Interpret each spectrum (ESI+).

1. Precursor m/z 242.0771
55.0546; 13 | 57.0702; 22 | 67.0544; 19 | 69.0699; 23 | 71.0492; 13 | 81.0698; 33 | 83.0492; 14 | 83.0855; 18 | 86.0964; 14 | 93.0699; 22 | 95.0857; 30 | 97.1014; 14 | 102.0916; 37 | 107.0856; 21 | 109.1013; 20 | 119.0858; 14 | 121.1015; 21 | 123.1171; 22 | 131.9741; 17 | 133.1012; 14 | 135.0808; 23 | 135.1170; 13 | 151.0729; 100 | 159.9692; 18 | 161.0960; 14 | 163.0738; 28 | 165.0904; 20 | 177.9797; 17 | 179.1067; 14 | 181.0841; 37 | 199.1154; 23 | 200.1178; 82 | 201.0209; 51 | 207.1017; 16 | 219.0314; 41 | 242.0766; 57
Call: Low-mass fragments fit 133.1012 C10H13+, 119.0858 C9H11+, 107.0856 C8H11+, 102.0916 C5H12NO+, 95.0857 C7H11+, 93.0699 C7H9+, 86.0964 C5H12N+, 83.0855 C6H11+, 83.0492 C5H7O+, 81.0698 C6H9+, 71.0492 C4H7O+, 69.0699 C5H9+, 67.0544 C5H7+, 57.0702 C4H9+, 55.0546 C4H7+. No confident formula. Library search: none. Retention 114 s.

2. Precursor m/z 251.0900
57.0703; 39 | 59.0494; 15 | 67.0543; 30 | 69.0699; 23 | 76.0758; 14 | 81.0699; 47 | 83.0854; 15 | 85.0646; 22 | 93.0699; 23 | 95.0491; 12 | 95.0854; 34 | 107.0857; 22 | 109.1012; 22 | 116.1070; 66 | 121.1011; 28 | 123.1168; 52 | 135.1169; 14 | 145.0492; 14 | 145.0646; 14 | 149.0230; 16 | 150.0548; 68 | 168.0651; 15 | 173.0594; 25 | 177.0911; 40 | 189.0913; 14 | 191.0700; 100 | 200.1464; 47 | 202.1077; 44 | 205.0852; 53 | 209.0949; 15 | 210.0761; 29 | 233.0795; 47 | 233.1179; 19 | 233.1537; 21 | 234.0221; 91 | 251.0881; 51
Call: Best ion formula, uncertain: C11H16NaO5+. A better scan would help confirm this. Estimated probability 0.53. Retention 114 s.
Fragment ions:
251.0881 = C11H16NaO5+ precursor
233.0795 = C11H14NaO4+
191.0700 = C11H11O3+
177.0911 = C11H13O2+
173.0594 = C11H9O2+
149.0230 = C8H5O3+
145.0646 = C10H9O+
145.0492 = C6H9O4+
123.1168 = C9H15+
109.1012 = C8H13+
107.0857 = C8H11+
95.0854 = C7H11+
95.0491 = C6H7O+
93.0699 = C7H9+
85.0646 = C5H9O+
83.0854 = C6H11+
81.0699 = C6H9+
69.0699 = C5H9+
67.0543 = C5H7+
59.0494 = C3H7O+
57.0703 = C4H9+

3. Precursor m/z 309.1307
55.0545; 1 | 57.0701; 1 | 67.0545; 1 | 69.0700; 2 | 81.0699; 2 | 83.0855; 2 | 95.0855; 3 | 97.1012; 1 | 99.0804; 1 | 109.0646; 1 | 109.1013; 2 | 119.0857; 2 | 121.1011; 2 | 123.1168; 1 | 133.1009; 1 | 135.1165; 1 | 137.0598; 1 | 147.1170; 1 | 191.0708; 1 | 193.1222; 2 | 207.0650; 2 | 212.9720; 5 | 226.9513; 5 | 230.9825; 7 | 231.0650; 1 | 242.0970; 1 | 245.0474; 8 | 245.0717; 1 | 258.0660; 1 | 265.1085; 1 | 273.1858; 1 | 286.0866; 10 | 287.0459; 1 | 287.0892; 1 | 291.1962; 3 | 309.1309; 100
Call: Composition C14H22NaO6+; not identified further. A better scan would help confirm this. Retention 114 s.

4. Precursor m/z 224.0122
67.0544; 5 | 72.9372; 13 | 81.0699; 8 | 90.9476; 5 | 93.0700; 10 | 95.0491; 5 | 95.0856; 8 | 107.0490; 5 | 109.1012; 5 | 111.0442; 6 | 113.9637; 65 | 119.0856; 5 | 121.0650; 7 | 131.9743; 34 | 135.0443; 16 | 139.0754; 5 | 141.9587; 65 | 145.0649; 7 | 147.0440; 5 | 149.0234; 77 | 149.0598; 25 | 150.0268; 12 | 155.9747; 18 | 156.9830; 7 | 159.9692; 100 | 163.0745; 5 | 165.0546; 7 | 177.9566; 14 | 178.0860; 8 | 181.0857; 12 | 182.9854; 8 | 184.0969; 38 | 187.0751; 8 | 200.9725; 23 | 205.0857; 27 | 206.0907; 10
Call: Probably not a sample metabolite as such: iron adduct ion, FeC7H10N3O2+. Estimated probability 0.88. Retention 116 s.

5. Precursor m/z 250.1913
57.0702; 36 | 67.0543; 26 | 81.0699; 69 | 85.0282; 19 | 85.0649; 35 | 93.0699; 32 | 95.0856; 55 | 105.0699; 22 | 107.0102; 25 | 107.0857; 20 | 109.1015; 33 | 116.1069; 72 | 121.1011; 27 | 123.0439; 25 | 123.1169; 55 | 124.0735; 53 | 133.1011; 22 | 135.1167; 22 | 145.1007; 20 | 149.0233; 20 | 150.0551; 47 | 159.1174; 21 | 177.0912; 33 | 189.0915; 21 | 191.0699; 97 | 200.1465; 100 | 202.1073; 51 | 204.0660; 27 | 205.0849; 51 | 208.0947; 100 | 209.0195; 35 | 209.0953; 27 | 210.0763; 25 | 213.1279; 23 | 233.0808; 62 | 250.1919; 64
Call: Low-mass fragments fit 159.1174 C12H15+, 145.1007 C11H13+, 135.1167 C10H15+, 133.1011 C10H13+, 123.1169 C9H15+, 116.1069 C6H14NO+, 109.1015 C8H13+, 107.0857 C8H11+, 105.0699 C8H9+, 95.0856 C7H11+, 93.0699 C7H9+, 85.0649 C5H9O+, 81.0699 C6H9+, 67.0543 C5H7+, 57.0702 C4H9+. No confident formula. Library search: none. Retention 117 s.

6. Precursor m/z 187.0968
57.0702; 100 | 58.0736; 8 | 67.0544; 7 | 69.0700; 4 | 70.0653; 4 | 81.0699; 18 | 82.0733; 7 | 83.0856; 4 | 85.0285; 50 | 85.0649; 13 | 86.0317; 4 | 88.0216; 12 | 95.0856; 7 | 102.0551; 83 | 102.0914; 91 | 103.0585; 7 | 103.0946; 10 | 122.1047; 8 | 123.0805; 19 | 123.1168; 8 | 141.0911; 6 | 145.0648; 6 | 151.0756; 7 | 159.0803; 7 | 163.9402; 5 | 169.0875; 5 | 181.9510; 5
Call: Best ion formula, uncertain: C9H15O4+. Estimated probability 0.61. Retention 117 s.
Fragment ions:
151.0756 = C9H11O2+
141.0911 = C8H13O2+
123.0805 = C8H11O+
95.0856 = C7H11+
85.0649 = C5H9O+
85.0285 = C4H5O2+
83.0856 = C6H11+
81.0699 = C6H9+
69.0700 = C5H9+
67.0544 = C5H7+
57.0702 = C4H9+

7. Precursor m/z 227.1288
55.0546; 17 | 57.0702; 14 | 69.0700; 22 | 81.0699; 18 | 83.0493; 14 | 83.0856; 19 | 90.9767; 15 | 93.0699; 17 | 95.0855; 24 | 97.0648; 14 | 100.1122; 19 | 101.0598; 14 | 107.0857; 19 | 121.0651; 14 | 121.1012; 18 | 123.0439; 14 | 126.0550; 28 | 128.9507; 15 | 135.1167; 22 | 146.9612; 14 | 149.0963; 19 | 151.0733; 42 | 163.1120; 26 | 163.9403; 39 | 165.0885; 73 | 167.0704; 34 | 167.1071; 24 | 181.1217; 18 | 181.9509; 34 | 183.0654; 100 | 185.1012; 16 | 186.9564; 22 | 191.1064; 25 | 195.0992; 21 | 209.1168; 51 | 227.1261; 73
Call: Losses from the precursor: C2H4O2 to 167.1071, CH2O2 + H2O to 163.1120, C5H8O4 to 95.0855, C6H10O4 to 81.0699. Low-mass fragments fit 167.1071 C10H15O2+, 163.1120 C11H15O+, 149.0963 C10H13O+, 135.1167 C10H15+, 123.0439 C7H7O2+, 121.0651 C8H9O+, 107.0857 C8H11+, 101.0598 C5H9O2+, 97.0648 C6H9O+, 95.0855 C7H11+, 93.0699 C7H9+, 83.0856 C6H11+, 83.0493 C5H7O+, 81.0699 C6H9+, 69.0700 C5H9+, 57.0702 C4H9+, 55.0546 C4H7+. No confident formula. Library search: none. Retention 120 s.

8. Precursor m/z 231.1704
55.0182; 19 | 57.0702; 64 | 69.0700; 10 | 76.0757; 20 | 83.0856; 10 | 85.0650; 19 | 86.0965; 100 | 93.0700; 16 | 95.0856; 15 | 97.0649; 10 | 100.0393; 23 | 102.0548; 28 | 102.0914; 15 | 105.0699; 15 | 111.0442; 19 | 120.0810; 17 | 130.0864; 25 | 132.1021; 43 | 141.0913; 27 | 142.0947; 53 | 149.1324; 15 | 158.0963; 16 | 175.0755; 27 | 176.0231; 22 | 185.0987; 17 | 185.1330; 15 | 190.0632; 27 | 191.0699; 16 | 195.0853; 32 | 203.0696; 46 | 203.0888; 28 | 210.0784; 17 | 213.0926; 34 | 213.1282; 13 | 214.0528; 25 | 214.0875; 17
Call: Best ion formula, uncertain: C11H23N2O3+. Estimated probability 0.59. Retention 120 s.
Fragment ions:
141.0913 = C8H13O2+
132.1021 = C6H14NO2+
130.0864 = C6H12NO2+
120.0810 = C8H10N+
111.0442 = C6H7O2+
105.0699 = C8H9+
102.0914 = C5H12NO+
102.0548 = C4H8NO2+
100.0393 = C4H6NO2+
97.0649 = C6H9O+
95.0856 = C7H11+
93.0700 = C7H9+
86.0965 = C5H12N+
85.0650 = C5H9O+
83.0856 = C6H11+
76.0757 = C3H10NO+
69.0700 = C5H9+
57.0702 = C4H9+
55.0182 = C3H3O+
Structure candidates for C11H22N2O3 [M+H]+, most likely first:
2-(5-aminopentanoylamino)-4-methylpentanoic acid, CC(C)CC(NC(=O)CCCCN)C(=O)O: 0.14
4-methyl-2-(2-methylpropylcarbamoylamino)pentanoic acid, CC(C)CNC(=O)NC(CC(C)C)C(=O)O: 0.04
2-(butylcarbamoylamino)hexanoic acid, CCCCNC(=O)NC(CCCC)C(=O)O: 0.03
something else: 0.79

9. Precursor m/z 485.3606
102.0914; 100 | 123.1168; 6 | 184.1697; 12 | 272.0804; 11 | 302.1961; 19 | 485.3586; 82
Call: [M+H]+ of C26H48N2O6, probably CC1(C)CC(OC(=O)CCC(=O)OC2CC(C)(C)N(CCO)C(C)(C)C2)CC(C)(C)N1CCO. Estimated probability 0.71. Retention 121 s.
Fragment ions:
485.3586 = C26H49N2O6+ precursor
302.1961 = C15H28NO5+ (*OC(=O)CCC(=O)OC1CC(C)(C)N(CCO)C(C)(C)C1)
184.1697 = C11H22NO+ (*C1CC(C)(C)N(CCO)C(C)(C)C1)
123.1168 = C9H15+
102.0914 = C5H12NO+
Structure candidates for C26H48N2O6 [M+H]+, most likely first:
CC1(C)CC(OC(=O)CCC(=O)OC2CC(C)(C)N(CCO)C(C)(C)C2)CC(C)(C)N1CCO: 0.71
CCON1C(C)(C)CC(OC(=O)CCC(=O)OC2CC(C)(C)N(OCC)C(C)(C)C2)CC1(C)C: 0.04
something else: 0.25

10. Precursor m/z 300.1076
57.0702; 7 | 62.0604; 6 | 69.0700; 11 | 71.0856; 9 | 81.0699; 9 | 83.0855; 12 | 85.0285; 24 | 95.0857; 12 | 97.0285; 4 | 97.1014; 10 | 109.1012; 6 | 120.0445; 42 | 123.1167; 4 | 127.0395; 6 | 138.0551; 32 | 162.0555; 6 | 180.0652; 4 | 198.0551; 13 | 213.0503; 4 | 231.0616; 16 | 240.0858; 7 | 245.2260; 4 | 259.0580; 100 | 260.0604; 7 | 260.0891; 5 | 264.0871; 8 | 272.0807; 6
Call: Ion C13H18NO7+, likely [M+H]+ of C13H17NO7; structure open. Estimated probability 0.97. Retention 124 s.
Fragment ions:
264.0871 = C13H14NO5+
240.0858 = C11H14NO5+
198.0551 = C12H8NO2+
180.0652 = C9H10NO3+
162.0555 = C9H8NO2+
138.0551 = C7H8NO2+
127.0395 = C6H7O3+
123.1167 = C9H15+
120.0445 = C7H6NO+
109.1012 = C8H13+
97.1014 = C7H13+
97.0285 = C5H5O2+
95.0857 = C7H11+
85.0285 = C4H5O2+
83.0855 = C6H11+
81.0699 = C6H9+
71.0856 = C5H11+
69.0700 = C5H9+
62.0604 = C2H8NO+
57.0702 = C4H9+
Structure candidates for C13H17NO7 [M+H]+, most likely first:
O=C(O)c1ccccc1NC1OC(CO)C(O)C(O)C1O: 0.13
anthraniloyl-O-glucose, Nc1ccccc1C(=O)OC1OC(CO)C(O)C(O)C1O: 0.13
something else: 0.74

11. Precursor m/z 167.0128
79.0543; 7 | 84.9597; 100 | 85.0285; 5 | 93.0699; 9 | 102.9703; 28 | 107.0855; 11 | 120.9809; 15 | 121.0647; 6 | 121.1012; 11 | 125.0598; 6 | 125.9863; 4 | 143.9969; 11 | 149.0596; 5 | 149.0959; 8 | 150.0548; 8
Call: Probably not a sample metabolite as such: calcium adduct ion, CaC5H7N2O2+. A better scan would help confirm this. Estimated probability 0.87. Retention 125 s.

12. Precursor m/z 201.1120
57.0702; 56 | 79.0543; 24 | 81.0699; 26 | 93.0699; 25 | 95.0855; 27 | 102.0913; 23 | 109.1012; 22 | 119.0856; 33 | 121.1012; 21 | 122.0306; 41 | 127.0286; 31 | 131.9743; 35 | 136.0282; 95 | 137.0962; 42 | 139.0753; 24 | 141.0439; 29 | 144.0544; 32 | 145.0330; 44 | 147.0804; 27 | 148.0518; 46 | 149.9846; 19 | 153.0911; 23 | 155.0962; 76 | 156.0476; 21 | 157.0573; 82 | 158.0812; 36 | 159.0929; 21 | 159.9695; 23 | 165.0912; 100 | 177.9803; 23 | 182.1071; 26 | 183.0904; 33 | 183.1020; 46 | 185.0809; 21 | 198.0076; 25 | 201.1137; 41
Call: Ion C10H17O4+, likely [M+H]+ of C10H16O4; structure open. Retention 125 s.

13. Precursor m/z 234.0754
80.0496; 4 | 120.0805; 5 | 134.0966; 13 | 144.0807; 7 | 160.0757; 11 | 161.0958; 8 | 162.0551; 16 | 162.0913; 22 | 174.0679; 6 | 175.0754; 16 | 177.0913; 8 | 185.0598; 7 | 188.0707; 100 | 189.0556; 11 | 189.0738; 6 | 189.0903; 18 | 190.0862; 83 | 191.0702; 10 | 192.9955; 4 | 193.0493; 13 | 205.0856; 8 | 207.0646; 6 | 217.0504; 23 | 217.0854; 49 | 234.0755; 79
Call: Best ion formula, uncertain: C12H12NO4+. A better scan would help confirm this. Estimated probability 0.71. Retention 126 s.
Fragment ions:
234.0755 = C12H12NO4+ precursor
217.0504 = C12H9O4+
207.0646 = C11H11O4+
193.0493 = C10H9O4+
191.0702 = C11H11O3+
190.0862 = C11H12NO2+
189.0556 = C11H9O3+
188.0707 = C11H10NO2+
175.0754 = C11H11O2+
162.0913 = C10H12NO+
162.0551 = C9H8NO2+
160.0757 = C10H10NO+
144.0807 = C10H10N+
134.0966 = C9H12N+
120.0805 = C8H10N+
80.0496 = C5H6N+

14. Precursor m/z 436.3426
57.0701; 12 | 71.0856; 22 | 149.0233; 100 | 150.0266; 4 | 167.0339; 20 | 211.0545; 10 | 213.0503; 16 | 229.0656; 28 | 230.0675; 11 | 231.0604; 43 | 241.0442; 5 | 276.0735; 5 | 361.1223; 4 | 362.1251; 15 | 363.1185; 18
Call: [M+NH4]+ of C26H42O4; a weak lead is Diisononyl phthalate, CC(C)CCCCCCOC(=O)c1ccccc1C(=O)OCCCCCCC(C)C or something close to it. Estimated probability 0.69. Retention 127 s.
Fragment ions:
167.0339 = C8H7O4+
149.0233 = C8H5O3+
71.0856 = C5H11+
57.0701 = C4H9+
Structure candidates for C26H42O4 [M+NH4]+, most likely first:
Diisononyl phthalate, CC(C)CCCCCCOC(=O)c1ccccc1C(=O)OCCCCCCC(C)C: 0.35
Dinonyl phthalate, CCCCCCCCCOC(=O)c1ccccc1C(=O)OCCCCCCCCC: 0.05
Octyl decyl phthalate, CCCCCCCCCCOC(=O)c1ccccc1C(=O)OCCCCCCCC: 0.04
something else: 0.56

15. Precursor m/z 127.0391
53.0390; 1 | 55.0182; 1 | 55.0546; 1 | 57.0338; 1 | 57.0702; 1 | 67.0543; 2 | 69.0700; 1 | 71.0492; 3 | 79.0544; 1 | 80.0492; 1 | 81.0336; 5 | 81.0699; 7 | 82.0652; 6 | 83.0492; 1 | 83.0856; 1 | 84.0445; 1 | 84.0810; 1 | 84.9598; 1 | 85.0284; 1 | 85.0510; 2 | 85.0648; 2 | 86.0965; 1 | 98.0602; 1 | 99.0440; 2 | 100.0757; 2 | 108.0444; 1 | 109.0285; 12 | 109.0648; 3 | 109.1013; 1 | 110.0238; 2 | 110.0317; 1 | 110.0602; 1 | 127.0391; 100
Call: Losses from the precursor: H2O to 109.0285, CO to 99.0440, C2H2O to 85.0284, CH2O2 to 81.0336. Low-mass fragments fit 109.0285 C6H5O2+, 99.0440 C5H7O2+, 85.0284 C4H5O2+, 83.0492 C5H7O+, 81.0336 C5H5O+, 79.0544 C6H7+, 71.0492 C4H7O+, 67.0543 C5H7+, 57.0338 C3H5O+, 55.0546 C4H7+, 55.0182 C3H3O+, 53.0390 C4H5+. No confident formula. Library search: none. Retention 127 s.

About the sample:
Sample origin: Alternaria
Acquired on: Q Exactive
Time: 3 weeks
Extract: ethyl acetate
Material: fungal culture extract
Method: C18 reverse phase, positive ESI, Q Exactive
Title: Chemical and Genetic Fungal Diversity
Accession: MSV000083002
